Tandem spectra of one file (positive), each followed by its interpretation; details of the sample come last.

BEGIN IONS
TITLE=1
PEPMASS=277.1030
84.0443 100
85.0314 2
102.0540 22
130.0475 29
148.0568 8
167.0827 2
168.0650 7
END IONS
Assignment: [M+H]+ of C10H16N2O7, probably .gamma.-Glutamyl-L-glutamic Acid, NC(CCC(=O)NC(CCC(=O)O)C(=O)O)C(=O)O. Estimated probability 0.83. RT 7.8 min.
Peak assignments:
84.0443 = C4H6NO+
102.0540 = C4H8NO2+ (*CCC(N)C(=O)O)
168.0650 = C8H10NO3+
Possible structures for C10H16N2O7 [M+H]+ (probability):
.gamma.-Glutamyl-L-glutamic Acid, NC(CCC(=O)NC(CCC(=O)O)C(=O)O)C(=O)O (0.83)
Glu-glu, NC(CCC(=O)O)C(=O)NC(CCC(=O)O)C(=O)O (0.05)
none of these (0.12)

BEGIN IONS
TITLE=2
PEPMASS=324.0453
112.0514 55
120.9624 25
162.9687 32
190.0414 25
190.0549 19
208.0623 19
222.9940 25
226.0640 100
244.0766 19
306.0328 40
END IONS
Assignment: Tentative composition C8H16NNaO9P+. RT 7.7 min.

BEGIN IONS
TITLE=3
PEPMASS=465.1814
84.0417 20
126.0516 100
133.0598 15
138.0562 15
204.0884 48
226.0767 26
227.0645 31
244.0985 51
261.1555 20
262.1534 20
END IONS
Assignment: Tentative composition C17H29N4O11+. Estimated probability 0.76. RT 7.8 min.
Peak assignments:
133.0598 = C4H9N2O3+
138.0562 = C7H8NO2+
227.0645 = C9H11N2O5+
261.1555 = C10H21N4O4+
262.1534 = C14H20N3O2+

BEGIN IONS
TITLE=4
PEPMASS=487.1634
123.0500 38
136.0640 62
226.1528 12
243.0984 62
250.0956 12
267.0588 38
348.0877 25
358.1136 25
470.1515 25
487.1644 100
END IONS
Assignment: Tentative composition C17H28N4NaO11+. Another ion of the same compound would help confirm this. Estimated probability 0.74. RT 7.8 min.
Peak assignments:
348.0877 = C11H19NNaO10+
487.1644 = C17H28N4NaO11+ precursor

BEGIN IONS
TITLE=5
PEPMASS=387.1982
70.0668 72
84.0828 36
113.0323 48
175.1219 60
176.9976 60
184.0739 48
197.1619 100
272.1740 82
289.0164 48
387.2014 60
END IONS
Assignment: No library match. No formula scored well. The spectrum may be mixed. RT 7.8 min.

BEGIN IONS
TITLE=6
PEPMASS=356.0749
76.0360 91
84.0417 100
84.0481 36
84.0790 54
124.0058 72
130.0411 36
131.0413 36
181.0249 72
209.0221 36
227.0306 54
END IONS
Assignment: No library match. No formula scored well. Mass differences fit C5H7NO3 to 227.0306. RT 7.7 min.

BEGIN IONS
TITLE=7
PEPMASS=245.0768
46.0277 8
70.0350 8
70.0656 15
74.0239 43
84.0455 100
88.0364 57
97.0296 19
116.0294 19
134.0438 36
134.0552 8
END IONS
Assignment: Ion C9H13N2O6+, likely [M+H]+ of C9H12N2O6; structure open. Estimated probability 0.84. RT 7.8 min.
Peak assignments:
46.0277 = CH4NO+
70.0656 = C4H8N+
74.0239 = C2H4NO2+
84.0455 = C4H6NO+
97.0296 = C5H5O2+
134.0438 = C4H8NO4+
Possible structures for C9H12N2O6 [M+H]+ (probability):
PyroGlu-Asp, O=C(O)CC(NC(=O)C1CCC(=O)N1)C(=O)O (0.39)
none of these (0.61)

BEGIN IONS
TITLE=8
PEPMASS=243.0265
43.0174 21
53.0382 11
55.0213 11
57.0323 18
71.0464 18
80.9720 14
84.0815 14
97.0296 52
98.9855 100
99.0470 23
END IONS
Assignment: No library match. No formula scored well. Fragments with one fitting formula: 97.0296 C5H5O2+, 57.0323 C3H5O+, 43.0174 C2H3O+. RT 7.8 min.

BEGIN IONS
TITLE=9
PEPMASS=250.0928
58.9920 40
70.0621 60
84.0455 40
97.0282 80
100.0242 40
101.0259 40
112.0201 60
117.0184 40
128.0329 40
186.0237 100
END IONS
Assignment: Composition C10H12N5O3+; not identified further. Possibly formed in the source. RT 7.8 min.

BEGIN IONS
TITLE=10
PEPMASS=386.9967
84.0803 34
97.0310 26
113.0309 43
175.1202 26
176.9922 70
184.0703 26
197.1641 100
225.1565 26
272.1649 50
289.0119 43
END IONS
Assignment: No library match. No formula scored well. Fragments with one fitting formula: 84.0803 C5H10N+. Commonly read as 84.0803 (lysine or pipecolate immonium), though other structures fit. The spectrum may be mixed. RT 7.8 min.

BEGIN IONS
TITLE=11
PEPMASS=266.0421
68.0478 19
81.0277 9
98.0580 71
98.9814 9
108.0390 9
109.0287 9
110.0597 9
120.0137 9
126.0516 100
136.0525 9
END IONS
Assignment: Tentative composition C8H13NO7P+. RT 7.7 min.

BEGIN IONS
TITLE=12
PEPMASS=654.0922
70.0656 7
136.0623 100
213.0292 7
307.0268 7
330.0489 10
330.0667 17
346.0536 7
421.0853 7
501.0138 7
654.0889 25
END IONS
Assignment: Tentative composition C19H26N7O15P2+. Estimated probability 0.50. RT 7.7 min.
Peak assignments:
70.0656 = C4H8N+
654.0889 = C19H26N7O15P2+ precursor
Possible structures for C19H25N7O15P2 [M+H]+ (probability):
Nc1ncnc2c1ncn2C1OC(CO)C(OP(=O)(O)OCC2OC(n3ccc(=O)[nH]c3=O)C(O)C2OP(=O)(O)O)C1O (0.29)
none of these (0.71)

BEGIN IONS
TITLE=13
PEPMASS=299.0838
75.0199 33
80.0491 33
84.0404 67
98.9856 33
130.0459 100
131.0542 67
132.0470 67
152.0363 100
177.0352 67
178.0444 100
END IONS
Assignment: Composition C10H16N2NaO7+; not identified further. Another ion of the same compound would help confirm this. RT 7.8 min.

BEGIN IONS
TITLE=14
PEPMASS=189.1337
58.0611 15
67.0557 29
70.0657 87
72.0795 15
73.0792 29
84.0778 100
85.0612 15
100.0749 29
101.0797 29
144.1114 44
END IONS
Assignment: Composition C7H17N4O2+; not identified further. RT 7.8 min.

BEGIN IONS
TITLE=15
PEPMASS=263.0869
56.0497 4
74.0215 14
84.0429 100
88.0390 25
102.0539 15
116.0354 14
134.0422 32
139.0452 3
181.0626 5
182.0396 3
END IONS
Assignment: Tentatively Glutamylaspartate, NC(CCC(=O)NC(CC(=O)O)C(=O)O)C(=O)O (C9H14N2O7, [M+H]+). Likely class: Carboxylic acids and derivatives. Estimated probability 0.64. RT 7.8 min.
Peak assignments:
84.0429 = C4H6NO+
88.0390 = C3H6NO2+
102.0539 = C4H8NO2+
116.0354 = C4H6NO3+
Possible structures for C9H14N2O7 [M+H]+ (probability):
Glutamylaspartate, NC(CCC(=O)NC(CC(=O)O)C(=O)O)C(=O)O (0.64)
none of these (0.36)

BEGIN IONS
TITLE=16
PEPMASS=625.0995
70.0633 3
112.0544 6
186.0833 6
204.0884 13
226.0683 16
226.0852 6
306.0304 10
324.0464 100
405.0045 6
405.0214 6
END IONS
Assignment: Tentatively N-Acetyl-D-Glucosamine 6-Phosphate, CC(=O)NC1C(O)OC(COP(=O)(O)O)C(O)C1O (C8H16NO9P, [2M+Na]+). Likely class: Organooxygen compounds. Another ion of the same compound would help confirm this. Estimated probability 0.67. RT 7.7 min.
Peak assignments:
226.0683 = C8H13NNaO5+

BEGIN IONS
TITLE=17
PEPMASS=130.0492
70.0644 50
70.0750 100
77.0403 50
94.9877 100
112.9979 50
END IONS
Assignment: Tentative composition C5H8NO3+. A better scan would help confirm this. Much of the strong signal is not assigned to this ion. RT 7.8 min.

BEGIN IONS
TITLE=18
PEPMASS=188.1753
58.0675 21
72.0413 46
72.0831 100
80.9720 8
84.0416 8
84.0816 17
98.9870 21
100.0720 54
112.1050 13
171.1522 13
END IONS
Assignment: Composition C9H22N3O+; not identified further. A better scan would help confirm this. Much of the strong signal is not assigned to this ion. RT 7.8 min.

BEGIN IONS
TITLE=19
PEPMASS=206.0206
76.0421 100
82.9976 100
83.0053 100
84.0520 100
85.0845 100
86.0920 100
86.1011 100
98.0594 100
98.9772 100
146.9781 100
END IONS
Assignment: Tentative composition C6H9NO5P+. Possibly formed in the source. Much of the strong signal is not assigned to this ion. The spectrum may be mixed. RT 7.7 min.

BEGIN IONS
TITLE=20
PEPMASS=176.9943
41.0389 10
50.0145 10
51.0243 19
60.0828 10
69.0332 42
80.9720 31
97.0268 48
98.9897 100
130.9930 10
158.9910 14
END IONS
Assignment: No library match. No formula scored well. Fragments with one fitting formula: 51.0243 C4H3+, 41.0389 C3H5+. RT 7.9 min.

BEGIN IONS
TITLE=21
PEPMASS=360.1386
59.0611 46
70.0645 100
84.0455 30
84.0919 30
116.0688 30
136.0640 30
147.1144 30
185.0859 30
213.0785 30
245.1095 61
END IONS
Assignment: Tentative composition C14H22N3O8+. Another ion of the same compound would help confirm this. Estimated probability 0.78. RT 7.8 min.
Peak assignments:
59.0611 = C2H7N2+
70.0645 = C4H8N+
84.0455 = C4H6NO+

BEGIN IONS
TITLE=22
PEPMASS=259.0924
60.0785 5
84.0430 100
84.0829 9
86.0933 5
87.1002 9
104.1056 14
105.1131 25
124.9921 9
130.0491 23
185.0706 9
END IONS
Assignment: [M+H-H2O]+ of C10H16N2O7, probably .gamma.-Glutamyl-L-glutamic Acid, NC(CCC(=O)NC(CCC(=O)O)C(=O)O)C(=O)O. Another ion of the same compound would help confirm this. Estimated probability 0.73. RT 7.8 min.
Peak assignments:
84.0430 = C4H6NO+
130.0491 = C5H8NO3+ (*C(=O)CCC(N)C(=O)O)

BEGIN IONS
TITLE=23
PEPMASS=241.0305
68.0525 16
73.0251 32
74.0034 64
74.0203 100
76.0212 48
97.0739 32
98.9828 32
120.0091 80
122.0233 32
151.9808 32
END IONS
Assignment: Composition C6H13N2O4S2+; not identified further. A better scan would help confirm this. RT 7.8 min.

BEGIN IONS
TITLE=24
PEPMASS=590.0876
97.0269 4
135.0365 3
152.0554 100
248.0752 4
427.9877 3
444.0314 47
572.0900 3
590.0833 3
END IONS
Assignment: Tentatively GDP-L-fucose, CC1OC(OP(=O)(O)OP(=O)(O)OCC2OC(n3cnc4c(=O)[nH]c(N)nc43)C(O)C2O)C(O)C(O)C1O or a related isomer (C16H25N5O15P2, [M+H]+). Estimated probability 0.61. RT 7.7 min.
Peak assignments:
444.0314 = C10H16N5O11P2+
590.0833 = C16H26N5O15P2+ precursor
Possible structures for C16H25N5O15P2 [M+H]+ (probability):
GDP-L-fucose, CC1OC(OP(=O)(O)OP(=O)(O)OCC2OC(n3cnc4c(=O)[nH]c(N)nc43)C(O)C2O)C(O)C(O)C1O (0.61)
CC(OP(=O)(OCC1OC(n2cnc3c(=O)[nH]c(N)nc32)C(O)C1O)OP(=O)(O)O)C(O)C(O)C(O)C=O (0.06)
none of these (0.33)

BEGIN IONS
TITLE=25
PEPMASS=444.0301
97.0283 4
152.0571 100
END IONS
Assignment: [M+H]+ of C10H15N5O11P2, probably Guanosine diphosphate, Nc1nc(=O)c2ncn(C3OC(COP(=O)(O)OP(=O)(O)O)C(O)C3O)c2[nH]1. Estimated probability 0.74. RT 7.7 min.
Possible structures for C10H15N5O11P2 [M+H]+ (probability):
Guanosine diphosphate, Nc1nc(=O)c2ncn(C3OC(COP(=O)(O)OP(=O)(O)O)C(O)C3O)c2[nH]1 (0.74)
none of these (0.26)

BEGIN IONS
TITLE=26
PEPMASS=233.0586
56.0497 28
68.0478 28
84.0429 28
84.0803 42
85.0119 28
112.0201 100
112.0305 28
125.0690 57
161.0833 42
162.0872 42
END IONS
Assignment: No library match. No formula scored well. Fragments with one fitting formula: 84.0803 C5H10N+, 56.0497 C3H6N+. Commonly read as 84.0803 (lysine or pipecolate immonium), though other structures fit. RT 7.8 min.

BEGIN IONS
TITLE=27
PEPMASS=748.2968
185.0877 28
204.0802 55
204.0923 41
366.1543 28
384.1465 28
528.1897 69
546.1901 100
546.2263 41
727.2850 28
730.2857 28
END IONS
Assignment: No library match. No formula scored well. The spectrum may be mixed. RT 7.8 min.

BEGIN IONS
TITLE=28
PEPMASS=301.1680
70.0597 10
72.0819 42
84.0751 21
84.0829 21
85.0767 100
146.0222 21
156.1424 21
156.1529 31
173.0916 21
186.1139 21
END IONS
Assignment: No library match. No formula scored well. Fragments with one fitting formula: 85.0767 C4H9N2+, 72.0819 C4H10N+. RT 7.8 min.

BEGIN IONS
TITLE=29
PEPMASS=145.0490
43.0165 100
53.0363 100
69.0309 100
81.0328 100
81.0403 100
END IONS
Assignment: Tentative composition C6H9O4+. Much of the strong signal is not assigned to this ion. RT 7.8 min.

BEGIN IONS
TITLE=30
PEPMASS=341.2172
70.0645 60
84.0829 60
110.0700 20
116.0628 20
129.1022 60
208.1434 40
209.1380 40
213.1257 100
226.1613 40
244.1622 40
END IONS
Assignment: Tentative composition C16H29N4O4+. Estimated probability 0.88. RT 7.8 min.
Peak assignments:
70.0645 = C4H8N+
110.0700 = C5H8N3+
129.1022 = C6H13N2O+
208.1434 = C11H18N3O+
209.1380 = C10H17N4O+
Possible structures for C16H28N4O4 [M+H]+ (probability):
Lys-Pro-Pro, NCCCCC(N)C(=O)N1CCCC1C(=O)N1CCCC1C(=O)O (0.29)
prolylprolyllysine, NCCCCC(NC(=O)C1CCCN1C(=O)C1CCCN1)C(=O)O (0.12)
Pro-Lys-Pro, NCCCCC(NC(=O)C1CCCN1)C(=O)N1CCCC1C(=O)O (0.06)
none of these (0.53)

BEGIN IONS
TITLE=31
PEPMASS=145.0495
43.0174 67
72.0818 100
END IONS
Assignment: Tentative composition C6H9O4+. A better scan would help confirm this. Much of the strong signal is not assigned to this ion. RT 7.8 min.

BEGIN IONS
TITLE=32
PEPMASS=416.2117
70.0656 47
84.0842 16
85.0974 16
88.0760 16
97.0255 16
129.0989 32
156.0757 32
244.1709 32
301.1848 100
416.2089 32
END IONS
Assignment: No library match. No formula scored well. Fragments with one fitting formula: 88.0760 C4H10NO+, 70.0656 C4H8N+. Commonly read as 70.0656 (proline immonium), though other structures fit. RT 7.7 min.

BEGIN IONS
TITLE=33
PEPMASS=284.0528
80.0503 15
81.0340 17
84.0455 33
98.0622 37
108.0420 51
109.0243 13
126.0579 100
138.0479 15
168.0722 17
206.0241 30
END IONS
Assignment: Tentative composition C8H15NO8P+. A better scan would help confirm this. Estimated probability 0.80. RT 7.7 min.
Peak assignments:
80.0503 = C5H6N+
81.0340 = C5H5O+
84.0455 = C4H6NO+
Possible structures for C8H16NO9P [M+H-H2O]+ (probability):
N-Acetyl-D-Glucosamine 6-Phosphate, CC(=O)NC1C(O)OC(COP(=O)(O)O)C(O)C1O (0.30)
none of these (0.70)

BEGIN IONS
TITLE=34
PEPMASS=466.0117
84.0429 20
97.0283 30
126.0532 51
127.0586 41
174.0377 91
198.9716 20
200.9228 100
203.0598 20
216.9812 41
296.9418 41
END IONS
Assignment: Tentatively Guanosine diphosphate, Nc1nc(=O)c2ncn(C3OC(COP(=O)(O)OP(=O)(O)O)C(O)C3O)c2[nH]1 (C10H15N5O11P2, [M+Na]+). A better scan would help confirm this. Estimated probability 0.52. RT 7.7 min.
Peak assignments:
97.0283 = C5H5O2+
126.0532 = C4H9NNaO2+
200.9228 = C2N2NaO4P2+
Possible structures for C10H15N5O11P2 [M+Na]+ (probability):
Guanosine diphosphate, Nc1nc(=O)c2ncn(C3OC(COP(=O)(O)OP(=O)(O)O)C(O)C3O)c2[nH]1 (0.52)
NOc1ncnc2c1ncn2C1OC(COP(=O)(O)OP(=O)(O)O)C(O)C1O (0.07)
Nc1[nH]c(=O)nc2c1ncn2C1OC(COP(=O)(O)OP(=O)(O)O)C(O)C1O (0.03)
none of these (0.38)

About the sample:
Organism: Homo sapiens
MS platform: ABI Sciex 6600 TripleTOF
Genotype: wild type
Strain: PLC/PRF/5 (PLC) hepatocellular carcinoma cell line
Material: Cultured cells
Sample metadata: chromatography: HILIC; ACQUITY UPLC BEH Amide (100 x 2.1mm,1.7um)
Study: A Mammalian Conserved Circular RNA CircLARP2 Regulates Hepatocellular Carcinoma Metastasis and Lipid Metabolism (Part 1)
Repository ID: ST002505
